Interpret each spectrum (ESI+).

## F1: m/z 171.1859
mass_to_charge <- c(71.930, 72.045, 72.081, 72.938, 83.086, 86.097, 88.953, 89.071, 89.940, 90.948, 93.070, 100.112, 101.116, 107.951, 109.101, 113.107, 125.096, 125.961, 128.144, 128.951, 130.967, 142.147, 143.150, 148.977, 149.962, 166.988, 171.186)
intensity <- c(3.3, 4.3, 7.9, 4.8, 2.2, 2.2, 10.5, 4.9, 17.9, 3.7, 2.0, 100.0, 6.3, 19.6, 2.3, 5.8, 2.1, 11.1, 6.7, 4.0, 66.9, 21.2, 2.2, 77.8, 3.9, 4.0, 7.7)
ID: The ion is C10H23N2+. This scan alone may not settle the call. Much of the strong signal is not assigned to this ion. Retention 263 s.

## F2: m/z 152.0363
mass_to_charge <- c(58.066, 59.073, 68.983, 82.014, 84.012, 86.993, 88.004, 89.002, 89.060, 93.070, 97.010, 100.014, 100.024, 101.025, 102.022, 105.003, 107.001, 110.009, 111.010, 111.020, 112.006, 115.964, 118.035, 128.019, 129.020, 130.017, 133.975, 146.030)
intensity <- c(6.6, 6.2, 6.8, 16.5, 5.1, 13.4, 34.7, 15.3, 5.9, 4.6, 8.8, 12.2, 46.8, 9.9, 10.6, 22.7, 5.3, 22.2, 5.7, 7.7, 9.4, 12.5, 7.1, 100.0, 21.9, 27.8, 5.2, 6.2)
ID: Small ions: 89.060 C4H9O2+, 58.066 C3H8N+. No confident formula. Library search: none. Retention 260 s.

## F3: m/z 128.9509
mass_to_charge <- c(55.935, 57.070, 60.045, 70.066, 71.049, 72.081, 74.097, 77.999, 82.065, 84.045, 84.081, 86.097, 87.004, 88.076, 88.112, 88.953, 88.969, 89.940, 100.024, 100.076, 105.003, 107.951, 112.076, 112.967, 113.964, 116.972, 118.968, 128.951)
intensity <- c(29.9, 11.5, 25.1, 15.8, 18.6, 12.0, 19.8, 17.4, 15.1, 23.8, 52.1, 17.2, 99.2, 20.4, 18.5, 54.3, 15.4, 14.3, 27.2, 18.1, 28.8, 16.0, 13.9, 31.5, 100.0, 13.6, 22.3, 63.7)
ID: No confident formula. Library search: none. Retention 267 s.

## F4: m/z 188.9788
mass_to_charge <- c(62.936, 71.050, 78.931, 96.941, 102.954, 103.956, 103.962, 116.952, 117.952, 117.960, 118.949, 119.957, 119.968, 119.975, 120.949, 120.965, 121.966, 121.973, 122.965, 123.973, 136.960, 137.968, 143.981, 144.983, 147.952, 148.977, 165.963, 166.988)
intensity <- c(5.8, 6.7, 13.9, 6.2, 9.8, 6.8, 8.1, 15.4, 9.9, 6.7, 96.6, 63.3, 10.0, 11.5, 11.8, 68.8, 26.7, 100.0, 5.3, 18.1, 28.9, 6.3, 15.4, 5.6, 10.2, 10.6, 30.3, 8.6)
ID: Likely inorganic or metal-containing ion. Retention 272 s.

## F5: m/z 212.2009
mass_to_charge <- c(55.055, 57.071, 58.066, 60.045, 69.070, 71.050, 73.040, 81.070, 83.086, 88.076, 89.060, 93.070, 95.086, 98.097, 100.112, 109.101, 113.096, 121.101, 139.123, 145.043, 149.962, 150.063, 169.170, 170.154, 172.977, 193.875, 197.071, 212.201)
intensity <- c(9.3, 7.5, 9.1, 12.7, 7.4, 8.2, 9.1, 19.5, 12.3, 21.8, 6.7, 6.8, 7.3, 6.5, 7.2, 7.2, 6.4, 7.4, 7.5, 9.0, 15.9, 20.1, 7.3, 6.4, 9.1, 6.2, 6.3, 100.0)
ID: C13H26NO+; most likely C13H25NO as [M+H]+. No structure assigned. Retention 277 s.
Annotated peaks: 55.055 C4H7+ (loss of C9H19NO) | 57.071 C4H9+ (loss of C9H17NO) | 58.066 C3H8N+ (loss of C10H18O) | 60.045 C2H6NO+ (loss of C11H20) | 69.070 C5H9+ (loss of C8H17NO) | 71.050 C4H7O+ (loss of C9H19N) | 81.070 C6H9+ (loss of C7H17NO) | 83.086 C6H11+ (loss of C7H15NO) | 88.076 C4H10NO+ (loss of C9H16) | 93.070 C7H9+ (loss of C6H17NO) | 95.086 C7H11+ (loss of C6H15NO) | 98.097 C6H12N+ (loss of C7H14O) | 100.112 C6H14N+ (loss of C7H12O) | 109.101 C8H13+ (loss of C5H13NO) | 113.096 C7H13O+ (loss of C6H13N) | 170.154 C10H20NO+ (loss of C3H6) | 212.201 precursor

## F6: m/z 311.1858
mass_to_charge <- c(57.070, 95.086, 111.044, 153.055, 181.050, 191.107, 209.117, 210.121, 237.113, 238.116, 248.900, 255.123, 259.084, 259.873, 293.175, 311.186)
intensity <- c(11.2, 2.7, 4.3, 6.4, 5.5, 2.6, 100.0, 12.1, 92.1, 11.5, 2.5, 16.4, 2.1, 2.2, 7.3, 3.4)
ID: C17H27O5+; most likely C17H26O5 as [M+H]+. No structure assigned. Retention 261 s.
Annotated peaks: 57.070 C4H9+ | 111.044 C6H7O2+ | 153.055 C8H9O3+ (loss of C9H18O2) | 181.050 C9H9O4+ (loss of C8H18O) | 209.117 C12H17O3+ (loss of C5H10O2) | 237.113 C13H17O4+ (loss of C4H10O) | 255.123 C13H19O5+ (loss of C4H8) | 293.175 C17H25O4+ (loss of H2O) | 311.186 precursor

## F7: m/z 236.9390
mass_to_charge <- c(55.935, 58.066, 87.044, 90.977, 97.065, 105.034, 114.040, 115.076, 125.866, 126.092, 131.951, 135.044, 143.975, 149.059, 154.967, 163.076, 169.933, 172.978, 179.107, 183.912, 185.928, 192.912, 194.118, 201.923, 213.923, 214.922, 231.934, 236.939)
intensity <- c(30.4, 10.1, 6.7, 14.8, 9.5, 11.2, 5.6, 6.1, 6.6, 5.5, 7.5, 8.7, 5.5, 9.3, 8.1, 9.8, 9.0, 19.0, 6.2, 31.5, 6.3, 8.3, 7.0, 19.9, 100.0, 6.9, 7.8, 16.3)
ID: Likely inorganic or metal-containing ion. Retention 269 s.

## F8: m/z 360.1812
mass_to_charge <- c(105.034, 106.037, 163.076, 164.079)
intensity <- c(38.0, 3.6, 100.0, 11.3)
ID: [M+NH4]+ of C20H22O5; best candidate, uncertain: Di(propylene glycol) dibenzoate, CC(COCC(C)OC(=O)c1ccccc1)OC(=O)c1ccccc1. Likely class: Benzene and substituted derivatives. Retention 262 s.
Annotated peaks: 105.034 C7H5O+ | 163.076 C10H11O2+ (loss of C10H15NO3)
Structure candidates for C20H22O5 [M+NH4]+, most likely first: Di(propylene glycol) dibenzoate, CC(COCC(C)OC(=O)c1ccccc1)OC(=O)c1ccccc1 0.63 | 2-(2-benzoyloxypropoxy)propyl benzoate, CC(COC(=O)c1ccccc1)OCC(C)OC(=O)c1ccccc1 0.14 | 2-(1-benzoyloxypropan-2-yloxy)propyl benzoate, CC(COC(=O)c1ccccc1)OC(C)COC(=O)c1ccccc1 0.06 | 3-(3-benzoyloxypropoxy)propyl benzoate, O=C(OCCCOCCCOC(=O)c1ccccc1)c1ccccc1 0.04 | none of these 0.13

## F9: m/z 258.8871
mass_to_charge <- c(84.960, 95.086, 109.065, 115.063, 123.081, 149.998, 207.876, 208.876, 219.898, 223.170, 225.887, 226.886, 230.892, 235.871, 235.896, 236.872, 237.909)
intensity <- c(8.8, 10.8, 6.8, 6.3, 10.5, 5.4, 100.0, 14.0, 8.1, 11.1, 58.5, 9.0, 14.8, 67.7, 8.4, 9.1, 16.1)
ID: Reads as iron adduct ion (Fe2C5H4N2O2Na+). Retention 262 s.

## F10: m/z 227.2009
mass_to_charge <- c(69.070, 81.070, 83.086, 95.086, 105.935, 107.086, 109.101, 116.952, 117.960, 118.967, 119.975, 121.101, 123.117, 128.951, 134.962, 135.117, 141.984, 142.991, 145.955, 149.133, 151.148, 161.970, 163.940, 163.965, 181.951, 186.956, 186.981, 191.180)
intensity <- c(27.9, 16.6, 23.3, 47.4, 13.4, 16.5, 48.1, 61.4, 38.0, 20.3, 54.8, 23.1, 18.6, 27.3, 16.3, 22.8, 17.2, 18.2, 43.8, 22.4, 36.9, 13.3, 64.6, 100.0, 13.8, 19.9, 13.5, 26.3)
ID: C14H27O2+; most likely C14H26O2 as [M+H]+. No structure assigned. Much of the strong signal is not assigned to this ion. Retention 275 s.

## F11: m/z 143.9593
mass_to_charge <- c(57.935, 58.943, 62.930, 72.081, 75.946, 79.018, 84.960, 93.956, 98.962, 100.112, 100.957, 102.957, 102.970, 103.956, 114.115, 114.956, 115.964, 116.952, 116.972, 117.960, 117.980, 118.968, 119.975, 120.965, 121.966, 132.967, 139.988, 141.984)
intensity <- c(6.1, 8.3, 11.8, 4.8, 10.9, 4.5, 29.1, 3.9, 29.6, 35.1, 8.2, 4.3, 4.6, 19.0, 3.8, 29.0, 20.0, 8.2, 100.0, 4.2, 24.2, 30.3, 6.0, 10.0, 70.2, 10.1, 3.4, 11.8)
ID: Likely inorganic or metal-containing ion. Retention 279 s.

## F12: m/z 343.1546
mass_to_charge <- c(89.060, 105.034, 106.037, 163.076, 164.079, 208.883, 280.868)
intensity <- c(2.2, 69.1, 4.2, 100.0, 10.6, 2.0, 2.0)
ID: [M+H]+ of C20H22O5; best candidate, uncertain: Di(propylene glycol) dibenzoate, CC(COCC(C)OC(=O)c1ccccc1)OC(=O)c1ccccc1. Likely class: Benzene and substituted derivatives. Retention 260 s.
Annotated peaks: 105.034 C7H5O+ | 163.076 C10H11O2+ (loss of C10H12O3)
Structure candidates for C20H22O5 [M+H]+, most likely first: Di(propylene glycol) dibenzoate, CC(COCC(C)OC(=O)c1ccccc1)OC(=O)c1ccccc1 0.61 | 2-(2-benzoyloxypropoxy)propyl benzoate, CC(COC(=O)c1ccccc1)OCC(C)OC(=O)c1ccccc1 0.11 | 3-(3-benzoyloxypropoxy)propyl benzoate, O=C(OCCCOCCCOC(=O)c1ccccc1)c1ccccc1 0.10 | 2-(1-benzoyloxypropan-2-yloxy)propyl benzoate, CC(COC(=O)c1ccccc1)OC(C)COC(=O)c1ccccc1 0.09 | none of these 0.09

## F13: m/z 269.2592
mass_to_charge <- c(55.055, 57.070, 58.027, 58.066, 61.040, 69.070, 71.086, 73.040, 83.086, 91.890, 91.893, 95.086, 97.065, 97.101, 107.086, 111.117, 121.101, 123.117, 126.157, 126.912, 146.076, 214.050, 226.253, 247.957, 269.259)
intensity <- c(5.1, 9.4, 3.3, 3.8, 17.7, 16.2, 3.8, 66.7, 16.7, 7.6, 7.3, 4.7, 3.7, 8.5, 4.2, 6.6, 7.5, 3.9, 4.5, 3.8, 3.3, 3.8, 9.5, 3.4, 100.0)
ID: C16H33N2O+; most likely C16H32N2O as [M+H]+. No structure assigned. Retention 274 s.
Annotated peaks: 55.055 C4H7+ | 57.070 C4H9+ | 58.066 C3H8N+ | 69.070 C5H9+ | 71.086 C5H11+ (loss of C11H22N2O) | 73.040 C2H5N2O+ (loss of C14H28) | 83.086 C6H11+ (loss of C10H22N2O) | 95.086 C7H11+ (loss of C9H22N2O) | 97.065 C6H9O+ (loss of C10H24N2) | 97.101 C7H13+ (loss of C9H20N2O) | 107.086 C8H11+ (loss of C8H22N2O) | 111.117 C8H15+ (loss of C8H18N2O) | 121.101 C9H13+ (loss of C7H20N2O) | 123.117 C9H15+ (loss of C7H18N2O) | 226.253 C15H32N+ (loss of HNCO) | 269.259 precursor

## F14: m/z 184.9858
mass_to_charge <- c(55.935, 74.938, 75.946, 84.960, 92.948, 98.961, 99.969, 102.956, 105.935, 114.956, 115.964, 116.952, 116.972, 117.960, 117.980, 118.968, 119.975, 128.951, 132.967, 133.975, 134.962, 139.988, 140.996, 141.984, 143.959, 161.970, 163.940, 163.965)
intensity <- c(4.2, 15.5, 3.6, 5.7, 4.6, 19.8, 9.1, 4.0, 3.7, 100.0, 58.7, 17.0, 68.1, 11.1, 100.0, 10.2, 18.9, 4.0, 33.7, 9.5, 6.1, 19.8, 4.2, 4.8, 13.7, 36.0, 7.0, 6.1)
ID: Likely inorganic or metal-containing ion. Retention 260 s.

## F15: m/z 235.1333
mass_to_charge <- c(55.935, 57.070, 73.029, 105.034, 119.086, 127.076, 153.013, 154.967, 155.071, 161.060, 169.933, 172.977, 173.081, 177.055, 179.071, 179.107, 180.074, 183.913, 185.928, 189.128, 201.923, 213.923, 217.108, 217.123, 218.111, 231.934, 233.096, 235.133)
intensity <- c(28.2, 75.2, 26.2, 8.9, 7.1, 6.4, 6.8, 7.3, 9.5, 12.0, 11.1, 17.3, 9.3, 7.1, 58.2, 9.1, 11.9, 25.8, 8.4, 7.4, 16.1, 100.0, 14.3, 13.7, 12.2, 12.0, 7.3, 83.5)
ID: C14H19O3+; most likely C14H18O3 as [M+H]+. No structure assigned. Retention 268 s.

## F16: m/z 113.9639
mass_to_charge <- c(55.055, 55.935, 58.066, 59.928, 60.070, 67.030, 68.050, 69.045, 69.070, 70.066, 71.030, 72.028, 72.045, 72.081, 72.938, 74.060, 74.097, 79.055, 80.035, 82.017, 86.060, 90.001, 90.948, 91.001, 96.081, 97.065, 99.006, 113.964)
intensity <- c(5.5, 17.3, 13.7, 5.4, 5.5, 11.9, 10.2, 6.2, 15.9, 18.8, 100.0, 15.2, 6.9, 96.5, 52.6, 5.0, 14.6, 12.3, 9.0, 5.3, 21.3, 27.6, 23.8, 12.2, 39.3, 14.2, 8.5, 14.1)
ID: No confident formula. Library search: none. Retention 275 s.

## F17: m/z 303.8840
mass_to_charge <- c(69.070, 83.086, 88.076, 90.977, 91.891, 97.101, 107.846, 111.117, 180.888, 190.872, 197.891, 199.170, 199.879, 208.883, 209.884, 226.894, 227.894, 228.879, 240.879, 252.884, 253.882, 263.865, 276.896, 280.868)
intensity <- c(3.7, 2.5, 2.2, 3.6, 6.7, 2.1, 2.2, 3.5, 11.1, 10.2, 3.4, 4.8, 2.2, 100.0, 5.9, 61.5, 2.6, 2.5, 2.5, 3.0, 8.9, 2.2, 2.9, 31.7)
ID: Likely inorganic or metal-containing ion. Retention 279 s.

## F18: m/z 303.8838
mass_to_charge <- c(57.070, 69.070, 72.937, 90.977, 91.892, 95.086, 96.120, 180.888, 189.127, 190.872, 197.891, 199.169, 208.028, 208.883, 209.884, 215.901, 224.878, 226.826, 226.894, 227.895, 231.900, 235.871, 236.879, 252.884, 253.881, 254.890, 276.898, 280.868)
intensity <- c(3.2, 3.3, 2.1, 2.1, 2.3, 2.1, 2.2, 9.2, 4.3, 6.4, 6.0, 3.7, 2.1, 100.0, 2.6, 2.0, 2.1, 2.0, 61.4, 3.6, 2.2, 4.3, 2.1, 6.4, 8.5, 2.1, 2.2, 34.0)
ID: Likely inorganic or metal-containing ion. Retention 259 s.

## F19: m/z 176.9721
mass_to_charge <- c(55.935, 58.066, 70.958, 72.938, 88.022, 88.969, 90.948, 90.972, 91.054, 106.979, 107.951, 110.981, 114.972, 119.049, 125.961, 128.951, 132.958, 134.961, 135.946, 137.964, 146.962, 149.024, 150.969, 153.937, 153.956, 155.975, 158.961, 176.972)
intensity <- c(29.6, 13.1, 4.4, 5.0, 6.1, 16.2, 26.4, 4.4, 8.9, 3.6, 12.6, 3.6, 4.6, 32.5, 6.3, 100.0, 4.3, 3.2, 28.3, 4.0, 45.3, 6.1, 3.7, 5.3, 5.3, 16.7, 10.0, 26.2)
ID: Likely inorganic or metal-containing ion. Retention 274 s.

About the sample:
MS platform: Q Exactive
Run type: blank
Method: C18 positive mode DDA Q Exactive
Dataset: Maternal Infant Mouse Antibiotics
Repository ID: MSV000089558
